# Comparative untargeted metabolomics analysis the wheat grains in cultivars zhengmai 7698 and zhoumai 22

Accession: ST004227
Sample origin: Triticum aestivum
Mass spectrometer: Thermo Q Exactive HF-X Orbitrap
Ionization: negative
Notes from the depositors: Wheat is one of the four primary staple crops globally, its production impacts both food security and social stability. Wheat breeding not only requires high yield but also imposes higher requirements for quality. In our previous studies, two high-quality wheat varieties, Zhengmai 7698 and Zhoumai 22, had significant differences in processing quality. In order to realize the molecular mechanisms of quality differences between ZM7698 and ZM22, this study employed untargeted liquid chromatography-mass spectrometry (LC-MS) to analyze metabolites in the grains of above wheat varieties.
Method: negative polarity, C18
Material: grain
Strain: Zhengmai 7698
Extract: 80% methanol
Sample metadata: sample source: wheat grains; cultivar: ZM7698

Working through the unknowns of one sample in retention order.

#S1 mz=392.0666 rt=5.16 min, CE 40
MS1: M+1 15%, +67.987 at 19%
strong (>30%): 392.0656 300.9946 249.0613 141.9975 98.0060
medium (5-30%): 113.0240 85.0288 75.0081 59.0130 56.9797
No formula scored well. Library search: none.

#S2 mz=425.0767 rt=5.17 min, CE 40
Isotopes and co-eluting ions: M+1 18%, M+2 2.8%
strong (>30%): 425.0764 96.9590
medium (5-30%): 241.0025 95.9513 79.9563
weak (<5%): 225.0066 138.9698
Formula candidates: C16H17N4O8S- 0.55. If right, neutral C16H18N4O8S, [M-H]-. Assuming C16H17N4O8S-: fragment formulas: 241.0025 C7H5N4O4S-, 138.9698 C2H3O5S-, 96.9590 HO4S-. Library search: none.

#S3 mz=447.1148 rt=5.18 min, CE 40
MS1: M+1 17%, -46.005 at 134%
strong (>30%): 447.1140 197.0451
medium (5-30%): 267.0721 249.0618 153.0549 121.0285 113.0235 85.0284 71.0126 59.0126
Formula candidates: C19H19N4O9- 0.13. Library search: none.

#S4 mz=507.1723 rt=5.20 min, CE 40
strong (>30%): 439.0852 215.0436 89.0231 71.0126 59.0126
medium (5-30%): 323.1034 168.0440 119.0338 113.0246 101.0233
Best ion formula, uncertain: C19H32NaO14-. Another ion of the same compound would help confirm this. The spectrum may be mixed.

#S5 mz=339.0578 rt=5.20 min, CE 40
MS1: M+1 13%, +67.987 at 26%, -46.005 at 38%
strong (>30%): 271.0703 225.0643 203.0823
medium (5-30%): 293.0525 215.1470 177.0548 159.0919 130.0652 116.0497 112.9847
Formula candidates: C14H16N2O4PS- 0.40. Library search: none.

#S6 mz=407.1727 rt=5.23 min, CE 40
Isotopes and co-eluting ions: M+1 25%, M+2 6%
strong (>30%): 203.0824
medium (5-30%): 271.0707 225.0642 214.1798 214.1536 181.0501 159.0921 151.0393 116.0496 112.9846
Composition C22H23N4O4-; not identified further. Another ion of the same compound would help confirm this.

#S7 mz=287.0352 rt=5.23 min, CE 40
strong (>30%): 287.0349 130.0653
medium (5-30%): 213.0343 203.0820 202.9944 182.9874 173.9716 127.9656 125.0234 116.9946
No formula scored well. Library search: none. The spectrum may be mixed.

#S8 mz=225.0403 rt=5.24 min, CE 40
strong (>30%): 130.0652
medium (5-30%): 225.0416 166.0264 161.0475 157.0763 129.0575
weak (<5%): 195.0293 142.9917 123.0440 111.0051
Composition C10H9O6-; not identified further. Another ion of the same compound would help confirm this. The spectrum may be mixed.

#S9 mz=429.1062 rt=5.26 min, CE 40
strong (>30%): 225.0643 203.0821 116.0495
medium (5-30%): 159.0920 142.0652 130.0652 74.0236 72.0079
Composition C18H21O12-; not identified further. This scan alone may not settle the call. Much of the strong signal is not assigned to this ion. The spectrum may be mixed.

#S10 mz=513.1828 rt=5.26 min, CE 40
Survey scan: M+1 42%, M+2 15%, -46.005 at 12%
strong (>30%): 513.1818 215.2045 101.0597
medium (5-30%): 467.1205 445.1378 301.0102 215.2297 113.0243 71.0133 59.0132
Best ion formula, uncertain: C20H33O15-.

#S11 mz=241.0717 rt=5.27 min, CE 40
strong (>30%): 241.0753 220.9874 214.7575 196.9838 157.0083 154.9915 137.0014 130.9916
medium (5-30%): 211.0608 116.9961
No formula scored well. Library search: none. The spectrum may be mixed.

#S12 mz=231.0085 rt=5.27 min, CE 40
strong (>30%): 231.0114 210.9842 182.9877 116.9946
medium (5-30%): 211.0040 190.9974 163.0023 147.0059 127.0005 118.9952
No formula scored well. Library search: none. The spectrum may be mixed.

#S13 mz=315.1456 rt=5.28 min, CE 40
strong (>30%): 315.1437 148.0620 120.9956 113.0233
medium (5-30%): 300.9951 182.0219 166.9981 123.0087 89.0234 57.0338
No formula scored well. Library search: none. The spectrum may be mixed.

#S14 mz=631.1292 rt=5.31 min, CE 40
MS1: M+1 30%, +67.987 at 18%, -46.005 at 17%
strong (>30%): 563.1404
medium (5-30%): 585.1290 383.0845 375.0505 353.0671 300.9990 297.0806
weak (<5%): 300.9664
Composition C27H28NaO16-; not identified further. Another ion of the same compound would help confirm this.

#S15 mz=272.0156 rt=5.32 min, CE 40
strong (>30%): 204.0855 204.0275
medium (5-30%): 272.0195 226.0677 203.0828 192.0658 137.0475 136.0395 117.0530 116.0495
No formula scored well. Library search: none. The spectrum may be mixed.

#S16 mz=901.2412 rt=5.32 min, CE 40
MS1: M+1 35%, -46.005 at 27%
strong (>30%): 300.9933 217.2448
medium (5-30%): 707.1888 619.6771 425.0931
Best ion formula, uncertain: C42H45O22-. Much of the strong signal is not assigned to this ion.

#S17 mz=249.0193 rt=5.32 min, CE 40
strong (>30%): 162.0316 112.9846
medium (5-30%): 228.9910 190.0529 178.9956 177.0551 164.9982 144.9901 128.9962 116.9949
No formula scored well. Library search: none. The spectrum may be mixed.

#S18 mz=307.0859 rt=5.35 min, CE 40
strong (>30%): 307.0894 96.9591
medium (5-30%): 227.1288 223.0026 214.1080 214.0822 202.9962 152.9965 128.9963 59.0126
Formula candidates: C12H19O7S- 0.19. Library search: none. The spectrum may be mixed.

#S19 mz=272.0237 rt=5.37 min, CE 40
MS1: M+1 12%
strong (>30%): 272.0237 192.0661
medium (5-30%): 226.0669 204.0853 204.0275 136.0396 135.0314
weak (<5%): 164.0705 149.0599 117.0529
Losses from the precursor: SO3 to 192.0661. Formula candidates: C10H10NO6S- 0.46. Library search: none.

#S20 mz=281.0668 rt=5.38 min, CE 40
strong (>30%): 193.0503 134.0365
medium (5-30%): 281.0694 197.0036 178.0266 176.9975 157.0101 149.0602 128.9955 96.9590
Composition C13H13O7-; not identified further. The spectrum may be mixed.

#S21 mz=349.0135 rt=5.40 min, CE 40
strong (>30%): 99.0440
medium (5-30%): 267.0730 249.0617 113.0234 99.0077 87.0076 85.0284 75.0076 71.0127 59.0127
No formula scored well. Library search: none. The spectrum may be mixed.

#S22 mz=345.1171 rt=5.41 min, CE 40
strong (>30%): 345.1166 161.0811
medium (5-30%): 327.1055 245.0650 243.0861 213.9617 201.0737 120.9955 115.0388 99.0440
No formula scored well. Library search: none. The spectrum may be mixed.

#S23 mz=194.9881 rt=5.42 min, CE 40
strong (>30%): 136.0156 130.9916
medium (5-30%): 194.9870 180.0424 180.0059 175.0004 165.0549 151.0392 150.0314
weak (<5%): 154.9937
Best ion formula, uncertain: C7F5O-. Another ion of the same compound would help confirm this. The spectrum may be mixed.

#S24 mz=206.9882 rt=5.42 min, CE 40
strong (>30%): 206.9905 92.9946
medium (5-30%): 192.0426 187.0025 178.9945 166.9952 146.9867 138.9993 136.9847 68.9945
No formula scored well. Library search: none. The spectrum may be mixed.

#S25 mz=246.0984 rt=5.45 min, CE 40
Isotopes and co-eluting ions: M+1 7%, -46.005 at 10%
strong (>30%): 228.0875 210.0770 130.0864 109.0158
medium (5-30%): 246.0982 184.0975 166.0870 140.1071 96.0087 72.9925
Best ion formula, uncertain: C10H16NO6-. Another ion of the same compound would help confirm this. Estimated probability 0.83.
Peak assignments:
  246.0982 precursor
  166.0870 C9H12NO2-
  140.1071 C8H14NO-
  130.0864 C6H12NO2-
  109.0158 C5H3NO2-•
  96.0087 C4H2NO2-
  72.9925 C2HO3-

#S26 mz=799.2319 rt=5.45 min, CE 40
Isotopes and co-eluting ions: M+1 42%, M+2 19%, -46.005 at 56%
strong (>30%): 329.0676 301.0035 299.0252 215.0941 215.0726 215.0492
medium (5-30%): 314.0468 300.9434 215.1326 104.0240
Best ion formula, uncertain: C35H43O21-. This scan alone may not settle the call.

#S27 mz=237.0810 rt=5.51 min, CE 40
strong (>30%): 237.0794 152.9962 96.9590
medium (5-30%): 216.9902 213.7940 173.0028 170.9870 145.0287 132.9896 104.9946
Best ion formula, uncertain: C9H17O5S-. Another ion of the same compound would help confirm this. The spectrum may be mixed.

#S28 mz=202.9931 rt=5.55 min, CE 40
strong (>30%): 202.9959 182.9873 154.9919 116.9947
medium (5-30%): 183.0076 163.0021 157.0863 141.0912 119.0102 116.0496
No formula scored well. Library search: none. The spectrum may be mixed.

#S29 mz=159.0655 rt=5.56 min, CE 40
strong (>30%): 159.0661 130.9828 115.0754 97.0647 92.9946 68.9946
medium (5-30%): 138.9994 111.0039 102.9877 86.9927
Losses from the precursor: CO2 to 115.0754. No formula scored well. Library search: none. The spectrum may be mixed.

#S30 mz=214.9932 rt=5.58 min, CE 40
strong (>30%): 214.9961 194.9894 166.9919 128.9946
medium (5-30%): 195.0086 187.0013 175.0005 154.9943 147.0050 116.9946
No formula scored well. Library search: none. The spectrum may be mixed.
